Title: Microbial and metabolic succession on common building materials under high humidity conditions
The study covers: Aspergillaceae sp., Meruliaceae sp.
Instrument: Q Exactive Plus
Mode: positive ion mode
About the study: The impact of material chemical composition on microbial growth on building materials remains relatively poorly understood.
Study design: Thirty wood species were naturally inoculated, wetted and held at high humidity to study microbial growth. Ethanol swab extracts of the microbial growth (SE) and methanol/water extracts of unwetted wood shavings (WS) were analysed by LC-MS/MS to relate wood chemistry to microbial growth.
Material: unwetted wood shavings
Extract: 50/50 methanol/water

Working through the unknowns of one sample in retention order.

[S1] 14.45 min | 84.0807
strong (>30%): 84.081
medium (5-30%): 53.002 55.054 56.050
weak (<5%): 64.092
Best ion formula, uncertain: C5H10N+.
Ranked candidates for C5H9N [M+H]+: 2-methyl-1-azabicyclo[1.1.1]pentane, CC1C2CN1C2 0.08 | 1,2,3,6-Tetrahydropyridine, C1=CCNCC1 0.07 | 2-Methylbutyronitrile, CCC(C)C#N 0.05 | something else 0.80
Peaks: 84.081 C5H10N+ (precursor) | 56.050 C3H6N+ loss of C2H4 | 55.054 C4H7+ loss of CH3N

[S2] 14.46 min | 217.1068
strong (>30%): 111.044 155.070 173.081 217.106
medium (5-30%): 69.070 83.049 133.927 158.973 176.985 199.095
Tentatively Lactone G (AA-DEG), O=C1CCCCC(=O)OCCOCCO1 (C10H16O5, [M+H]+).
Ranked candidates for C10H16O5 [M+H]+: Lactone G (AA-DEG), O=C1CCCCC(=O)OCCOCCO1 0.60 | something else 0.40
Peaks: 217.106 C10H17O5+ (precursor) | 173.081 C8H13O4+ loss of C2H4O | 155.070 C8H11O3+ loss of C2H6O2 | 111.044 C6H7O2+ | 83.049 C5H7O+ | 69.070 C5H9+

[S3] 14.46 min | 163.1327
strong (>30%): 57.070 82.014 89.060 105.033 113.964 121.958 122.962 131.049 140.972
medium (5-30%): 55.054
C8H19O3+; most likely C8H18O3 as [M+H]+. No structure assigned. Some main peaks are unassigned, so the spectrum may be mixed.

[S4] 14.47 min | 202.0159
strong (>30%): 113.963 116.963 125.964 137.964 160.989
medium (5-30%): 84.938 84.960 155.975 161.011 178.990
Reads as inorganic or metal-containing ion.

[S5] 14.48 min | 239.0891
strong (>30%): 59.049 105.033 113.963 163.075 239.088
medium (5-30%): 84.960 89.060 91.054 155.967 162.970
Tentatively Lactone G (AA-DEG), O=C1CCCCC(=O)OCCOCCO1 (C10H16O5, [M+Na]+). This ion alone may not settle the call.
Peaks: 239.088 C10H16NaO5+ (precursor) | 163.075 C10H11O2+ loss of H5NaO3 | 105.033 C7H5O+ | 91.054 C7H7+ | 89.060 C4H9O2+ | 59.049 C3H7O+

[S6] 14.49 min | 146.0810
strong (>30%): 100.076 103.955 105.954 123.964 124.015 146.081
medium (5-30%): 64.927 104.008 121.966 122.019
Best ion formula, uncertain: C6H12NO3+. Some main peaks are unassigned, so the spectrum may be mixed.

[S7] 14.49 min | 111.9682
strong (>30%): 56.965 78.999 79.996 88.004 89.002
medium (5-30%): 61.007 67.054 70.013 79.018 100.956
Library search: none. No confident formula.

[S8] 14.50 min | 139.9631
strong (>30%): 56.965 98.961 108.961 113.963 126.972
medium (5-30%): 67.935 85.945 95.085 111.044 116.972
Reads as inorganic or metal-containing ion.
